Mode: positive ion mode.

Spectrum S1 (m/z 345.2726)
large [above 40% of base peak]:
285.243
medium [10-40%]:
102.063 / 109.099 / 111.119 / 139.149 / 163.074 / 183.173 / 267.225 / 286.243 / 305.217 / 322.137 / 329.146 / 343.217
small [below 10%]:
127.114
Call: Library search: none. Formula: undetermined. Precursor loses C6H6 to 267.225. Fragments with one fitting formula: 139.149 C10H19+. Observed at 6.3 min.

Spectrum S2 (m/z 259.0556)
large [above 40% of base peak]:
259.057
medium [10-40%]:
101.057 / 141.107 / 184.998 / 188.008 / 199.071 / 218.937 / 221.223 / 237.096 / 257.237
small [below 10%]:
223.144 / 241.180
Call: Tentative composition C12H12NaO5+. Another ion of the same compound would help confirm this. Observed at 3.6 min.

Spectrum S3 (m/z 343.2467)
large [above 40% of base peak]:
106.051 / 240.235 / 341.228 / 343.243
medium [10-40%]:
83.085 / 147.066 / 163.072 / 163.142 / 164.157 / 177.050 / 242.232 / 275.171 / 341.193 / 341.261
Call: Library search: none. Formula: undetermined. Fragments with one fitting formula: 83.085 C6H11+. Observed at 5.6 min.

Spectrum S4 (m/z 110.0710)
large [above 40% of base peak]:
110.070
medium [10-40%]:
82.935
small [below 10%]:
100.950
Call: Tentative composition C5H8N3+. Observed at 9.2 min.

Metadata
Sample origin: Homo sapiens
Instrument: maXis
Preparation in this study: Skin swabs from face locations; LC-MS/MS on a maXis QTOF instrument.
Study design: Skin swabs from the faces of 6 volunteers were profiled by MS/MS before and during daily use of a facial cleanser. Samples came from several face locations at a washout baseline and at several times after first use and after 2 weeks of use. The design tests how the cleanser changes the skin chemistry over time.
Treatment: Colgate facial cleanser
Material: facial skin swab
Time: day 14, 84 hours after use
Study: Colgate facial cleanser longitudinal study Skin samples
Tags: Facial cleanser, skin, temporal
